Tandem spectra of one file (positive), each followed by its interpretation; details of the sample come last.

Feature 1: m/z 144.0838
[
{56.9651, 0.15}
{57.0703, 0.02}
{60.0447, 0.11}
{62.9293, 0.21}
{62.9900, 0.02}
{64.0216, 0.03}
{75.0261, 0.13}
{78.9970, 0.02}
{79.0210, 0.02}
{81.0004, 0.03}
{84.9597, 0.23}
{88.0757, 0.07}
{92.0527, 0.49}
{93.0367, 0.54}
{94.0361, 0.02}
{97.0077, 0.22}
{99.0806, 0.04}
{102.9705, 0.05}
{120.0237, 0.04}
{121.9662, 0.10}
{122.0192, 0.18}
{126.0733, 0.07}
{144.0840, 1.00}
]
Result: Precursor loses H2O to 126.0733. Observed at 4.6 min.

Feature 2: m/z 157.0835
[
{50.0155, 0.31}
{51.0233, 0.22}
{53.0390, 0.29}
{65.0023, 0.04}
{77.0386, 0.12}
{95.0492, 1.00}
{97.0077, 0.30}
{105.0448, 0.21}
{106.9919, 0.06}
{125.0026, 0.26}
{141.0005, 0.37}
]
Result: Best ion formula, uncertain: C6H14NaO3+. This spectrum alone may not be enough to confirm it. Observed at 4.6 min.

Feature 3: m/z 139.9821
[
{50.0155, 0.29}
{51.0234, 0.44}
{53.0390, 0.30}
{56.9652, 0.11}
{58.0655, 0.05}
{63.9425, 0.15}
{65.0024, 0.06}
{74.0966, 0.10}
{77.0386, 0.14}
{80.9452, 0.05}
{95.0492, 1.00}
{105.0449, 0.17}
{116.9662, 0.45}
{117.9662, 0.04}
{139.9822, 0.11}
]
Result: Unassigned. Observed at 4.6 min.

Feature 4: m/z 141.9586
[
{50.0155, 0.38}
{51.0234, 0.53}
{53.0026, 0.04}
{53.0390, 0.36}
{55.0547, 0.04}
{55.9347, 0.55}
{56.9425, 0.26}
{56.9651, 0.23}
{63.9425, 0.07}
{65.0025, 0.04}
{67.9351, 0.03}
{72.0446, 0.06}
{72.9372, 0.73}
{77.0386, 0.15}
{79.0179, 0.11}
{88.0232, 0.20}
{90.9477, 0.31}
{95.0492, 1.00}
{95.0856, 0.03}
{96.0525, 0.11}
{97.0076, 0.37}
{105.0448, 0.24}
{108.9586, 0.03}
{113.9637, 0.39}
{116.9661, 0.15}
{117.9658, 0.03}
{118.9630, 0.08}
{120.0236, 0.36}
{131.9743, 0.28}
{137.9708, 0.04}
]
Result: Reads as iron adduct ion (FeC3H4NO2+). Observed at 4.6 min.

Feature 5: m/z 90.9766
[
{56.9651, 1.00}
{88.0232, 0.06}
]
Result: Reads as inorganic or metal-containing ion. A better scan would help confirm this. Observed at 4.6 min.

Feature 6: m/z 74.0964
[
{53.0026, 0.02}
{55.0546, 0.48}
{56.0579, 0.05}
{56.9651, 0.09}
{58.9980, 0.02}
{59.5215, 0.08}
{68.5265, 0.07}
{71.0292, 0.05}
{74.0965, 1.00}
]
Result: Best ion formula, uncertain: C4H12N+. Observed at 4.6 min.

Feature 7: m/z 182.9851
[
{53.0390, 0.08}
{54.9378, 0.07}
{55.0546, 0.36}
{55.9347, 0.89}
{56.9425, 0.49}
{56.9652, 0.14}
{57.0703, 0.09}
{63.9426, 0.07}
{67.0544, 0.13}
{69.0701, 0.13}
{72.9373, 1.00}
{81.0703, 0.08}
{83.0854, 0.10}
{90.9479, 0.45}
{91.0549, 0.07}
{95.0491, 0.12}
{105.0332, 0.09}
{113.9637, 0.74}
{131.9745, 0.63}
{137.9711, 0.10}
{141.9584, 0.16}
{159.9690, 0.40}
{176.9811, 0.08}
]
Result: Reads as inorganic or metal-containing ion. Observed at 4.6 min.

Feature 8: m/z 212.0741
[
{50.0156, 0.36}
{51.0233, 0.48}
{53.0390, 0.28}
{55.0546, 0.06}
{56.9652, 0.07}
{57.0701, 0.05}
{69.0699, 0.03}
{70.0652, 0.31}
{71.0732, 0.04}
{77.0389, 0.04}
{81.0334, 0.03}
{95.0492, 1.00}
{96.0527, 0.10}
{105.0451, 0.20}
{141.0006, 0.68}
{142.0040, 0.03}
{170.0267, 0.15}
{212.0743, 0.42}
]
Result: Best ion formula, uncertain: C10H14NO2S+. Observed at 4.6 min.
Ranked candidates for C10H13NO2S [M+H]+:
- 1-(benzenesulfonyl)pyrrolidine, O=S(=O)(c1ccccc1)N1CCCC1 0.44
- not listed 0.56
Assigned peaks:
- 212.0743: C10H14NO2S+ (precursor)
- 170.0267: C7H8NO2S+ (C3H6 lost)
- 141.0006: C6H5O2S+ (C4H9N lost)
- 95.0492: C6H7O+
- 77.0389: C6H5+
- 70.0652: C4H8N+
- 57.0701: C4H9+
- 55.0546: C4H7+
- 53.0390: C4H5+
- 51.0233: C4H3+
- 50.0156: C4H2+•

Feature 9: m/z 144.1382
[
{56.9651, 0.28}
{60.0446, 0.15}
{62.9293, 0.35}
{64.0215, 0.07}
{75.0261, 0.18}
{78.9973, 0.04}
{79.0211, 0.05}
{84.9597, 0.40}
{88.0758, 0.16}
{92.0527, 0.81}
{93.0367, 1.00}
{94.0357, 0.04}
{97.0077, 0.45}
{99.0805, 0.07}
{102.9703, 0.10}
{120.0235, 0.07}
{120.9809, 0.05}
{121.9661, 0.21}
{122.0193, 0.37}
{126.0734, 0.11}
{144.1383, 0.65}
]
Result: Likely formula C8H17NO ([M+H]+, ion C8H18NO+). Some main peaks are unassigned, so the spectrum may be mixed. Observed at 4.6 min.

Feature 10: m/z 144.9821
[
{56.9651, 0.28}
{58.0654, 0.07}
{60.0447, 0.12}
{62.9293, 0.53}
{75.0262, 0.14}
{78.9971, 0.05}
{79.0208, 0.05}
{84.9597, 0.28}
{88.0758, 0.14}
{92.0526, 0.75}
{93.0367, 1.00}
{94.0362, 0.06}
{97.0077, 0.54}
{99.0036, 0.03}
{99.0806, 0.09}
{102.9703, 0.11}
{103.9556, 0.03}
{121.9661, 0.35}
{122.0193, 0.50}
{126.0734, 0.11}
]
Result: Unknown. Observed at 4.7 min.

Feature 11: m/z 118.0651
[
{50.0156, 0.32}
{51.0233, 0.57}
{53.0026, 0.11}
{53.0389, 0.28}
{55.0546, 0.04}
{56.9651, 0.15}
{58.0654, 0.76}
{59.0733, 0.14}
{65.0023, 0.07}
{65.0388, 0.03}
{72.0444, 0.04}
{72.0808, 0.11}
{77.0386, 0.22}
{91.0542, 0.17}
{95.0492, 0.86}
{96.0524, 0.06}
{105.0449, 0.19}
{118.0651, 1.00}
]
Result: Ion formula C8H8N+; adduct and structure open. Observed at 4.7 min.

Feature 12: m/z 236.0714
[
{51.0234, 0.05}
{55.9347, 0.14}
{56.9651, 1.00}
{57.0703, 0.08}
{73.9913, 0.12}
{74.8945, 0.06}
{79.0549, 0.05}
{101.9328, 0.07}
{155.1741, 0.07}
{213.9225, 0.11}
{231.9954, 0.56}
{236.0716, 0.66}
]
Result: Small ions: 79.0549 C6H7+, 57.0703 C4H9+. Observed at 4.7 min.

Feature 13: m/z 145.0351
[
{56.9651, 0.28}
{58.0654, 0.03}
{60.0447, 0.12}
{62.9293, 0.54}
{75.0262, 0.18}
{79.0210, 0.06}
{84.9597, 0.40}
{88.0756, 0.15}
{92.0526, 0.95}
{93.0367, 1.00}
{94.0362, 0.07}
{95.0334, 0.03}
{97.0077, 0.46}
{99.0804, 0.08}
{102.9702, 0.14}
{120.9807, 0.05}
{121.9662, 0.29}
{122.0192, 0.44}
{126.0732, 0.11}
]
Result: Not annotated. Observed at 4.7 min.

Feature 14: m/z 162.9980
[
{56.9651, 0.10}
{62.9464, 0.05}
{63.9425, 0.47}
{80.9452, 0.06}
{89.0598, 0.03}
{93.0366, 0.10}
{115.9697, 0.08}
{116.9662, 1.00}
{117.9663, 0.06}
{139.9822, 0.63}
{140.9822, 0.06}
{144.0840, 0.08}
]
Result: Reads as inorganic or metal-containing ion. Observed at 4.7 min.

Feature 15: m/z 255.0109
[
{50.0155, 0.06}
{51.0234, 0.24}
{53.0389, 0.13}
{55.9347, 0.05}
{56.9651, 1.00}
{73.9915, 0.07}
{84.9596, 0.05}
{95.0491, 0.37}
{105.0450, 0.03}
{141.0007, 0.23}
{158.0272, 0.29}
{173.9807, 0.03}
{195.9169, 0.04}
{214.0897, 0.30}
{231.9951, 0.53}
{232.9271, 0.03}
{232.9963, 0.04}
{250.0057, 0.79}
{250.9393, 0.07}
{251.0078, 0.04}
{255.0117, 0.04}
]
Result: Small ions: 53.0389 C4H5+, 51.0234 C4H3+. Observed at 4.7 min.

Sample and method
Organism or sample type: Homo sapiens
Mass spectrometer: Q Exactive
Material: plasma
Clinical group: first episode psychosis
Method: 10 uL injection
Title: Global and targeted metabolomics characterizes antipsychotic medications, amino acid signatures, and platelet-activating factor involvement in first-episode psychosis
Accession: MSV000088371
